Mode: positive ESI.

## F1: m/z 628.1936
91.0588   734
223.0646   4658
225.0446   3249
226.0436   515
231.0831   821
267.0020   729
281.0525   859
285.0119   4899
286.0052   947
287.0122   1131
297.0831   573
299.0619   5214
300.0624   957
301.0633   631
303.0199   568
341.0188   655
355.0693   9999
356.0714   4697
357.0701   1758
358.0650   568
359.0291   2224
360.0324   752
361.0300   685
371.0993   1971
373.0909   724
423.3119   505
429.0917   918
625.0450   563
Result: Likely siloxane background ion. Observed at 9.5 min.

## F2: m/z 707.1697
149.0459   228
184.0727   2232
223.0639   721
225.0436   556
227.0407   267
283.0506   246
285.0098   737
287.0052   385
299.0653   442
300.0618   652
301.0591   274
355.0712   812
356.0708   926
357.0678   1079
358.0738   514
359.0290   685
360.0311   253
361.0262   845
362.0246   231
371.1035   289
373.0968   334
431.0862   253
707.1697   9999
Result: Likely siloxane background ion. A better scan would help confirm this. Observed at 10.0 min.

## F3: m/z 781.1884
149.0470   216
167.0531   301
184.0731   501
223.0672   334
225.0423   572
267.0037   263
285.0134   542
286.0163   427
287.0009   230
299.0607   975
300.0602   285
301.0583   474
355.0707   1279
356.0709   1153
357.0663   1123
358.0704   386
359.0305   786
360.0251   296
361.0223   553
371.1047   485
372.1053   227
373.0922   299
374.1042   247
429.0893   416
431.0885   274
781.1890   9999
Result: Likely siloxane background ion. Observed at 10.5 min.

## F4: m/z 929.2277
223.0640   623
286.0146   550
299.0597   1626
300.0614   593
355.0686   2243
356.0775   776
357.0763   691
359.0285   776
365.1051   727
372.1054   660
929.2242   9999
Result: Likely siloxane background ion. A better scan would help confirm this. Observed at 11.4 min.

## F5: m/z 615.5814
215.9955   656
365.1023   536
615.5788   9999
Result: Ion formula C38H76N2NaO2+; adduct and structure open. Another ion of the same compound would help confirm this. Observed at 11.8 min.

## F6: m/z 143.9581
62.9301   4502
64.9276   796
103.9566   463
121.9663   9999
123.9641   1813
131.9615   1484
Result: Likely inorganic or metal-containing ion. Observed at 11.9 min.

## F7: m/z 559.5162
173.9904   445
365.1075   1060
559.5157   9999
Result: Ion formula C34H68N2NaO2+; adduct and structure open. Another ion of the same compound would help confirm this. Observed at 11.9 min.

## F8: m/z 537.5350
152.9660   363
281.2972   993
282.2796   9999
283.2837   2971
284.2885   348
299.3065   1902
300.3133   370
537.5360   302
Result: [M+H]+ of C34H68N2O2; a weak lead is N-[2-(hexadecanoylamino)ethyl]hexadecanamide, CCCCCCCCCCCCCCCC(=O)NCCNC(=O)CCCCCCCCCCCCCCC or something close to it. Likely class: Fatty Acyls. Observed at 11.9 min.
Structure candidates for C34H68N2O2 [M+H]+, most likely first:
N-[2-(hexadecanoylamino)ethyl]hexadecanamide, CCCCCCCCCCCCCCCC(=O)NCCNC(=O)CCCCCCCCCCCCCCC 0.68
other 0.32
Peak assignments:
282.2796 = C18H36NO+
299.3065 = C18H39N2O+
537.5360 = C34H69N2O2+ (precursor)

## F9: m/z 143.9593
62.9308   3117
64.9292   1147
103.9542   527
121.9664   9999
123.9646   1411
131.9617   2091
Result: Likely inorganic or metal-containing ion. Observed at 12.4 min.

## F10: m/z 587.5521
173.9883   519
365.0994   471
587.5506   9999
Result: Likely inorganic or metal-containing ion. A better scan would help confirm this. Observed at 13.0 min.

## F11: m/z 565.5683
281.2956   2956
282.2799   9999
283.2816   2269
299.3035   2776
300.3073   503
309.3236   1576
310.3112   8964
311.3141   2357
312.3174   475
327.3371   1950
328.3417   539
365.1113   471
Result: Likely N-[2-(hexadecanoylamino)ethyl]octadecanamide, CCCCCCCCCCCCCCCCCC(=O)NCCNC(=O)CCCCCCCCCCCCCCC or a close isomer (C36H72N2O2, [M+H]+). Likely class: Fatty Acyls. Observed at 13.1 min.
Structure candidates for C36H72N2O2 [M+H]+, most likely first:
N-[2-(hexadecanoylamino)ethyl]octadecanamide, CCCCCCCCCCCCCCCCCC(=O)NCCNC(=O)CCCCCCCCCCCCCCC 0.73
other 0.27
Peak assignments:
281.2956 = C18H37N2+
282.2799 = C18H36NO+
310.3112 = C20H40NO+
327.3371 = C20H43N2O+

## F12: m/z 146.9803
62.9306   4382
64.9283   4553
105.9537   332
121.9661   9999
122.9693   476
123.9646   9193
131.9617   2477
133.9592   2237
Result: Likely inorganic or metal-containing ion. Observed at 13.1 min.

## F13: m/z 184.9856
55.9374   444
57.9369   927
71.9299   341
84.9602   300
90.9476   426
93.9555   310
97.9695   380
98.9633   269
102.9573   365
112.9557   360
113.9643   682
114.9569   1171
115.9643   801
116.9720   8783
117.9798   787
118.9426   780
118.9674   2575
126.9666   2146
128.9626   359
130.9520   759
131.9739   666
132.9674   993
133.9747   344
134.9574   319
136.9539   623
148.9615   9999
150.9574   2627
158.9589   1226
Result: Likely inorganic or metal-containing ion. Observed at 13.2 min.

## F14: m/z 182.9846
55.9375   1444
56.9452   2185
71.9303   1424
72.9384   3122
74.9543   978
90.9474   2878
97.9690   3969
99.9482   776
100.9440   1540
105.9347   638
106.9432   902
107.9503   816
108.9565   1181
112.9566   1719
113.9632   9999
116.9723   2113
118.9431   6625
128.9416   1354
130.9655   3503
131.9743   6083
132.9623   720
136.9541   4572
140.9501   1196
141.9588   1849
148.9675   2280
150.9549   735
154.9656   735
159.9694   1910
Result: Likely inorganic or metal-containing ion. Observed at 13.3 min.

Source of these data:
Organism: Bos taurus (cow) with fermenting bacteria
Mass spectrometer: maXis
Material: yogurt
Brand: Sun Valley Dairy
Extract: ethanol-water (19:1)
Method: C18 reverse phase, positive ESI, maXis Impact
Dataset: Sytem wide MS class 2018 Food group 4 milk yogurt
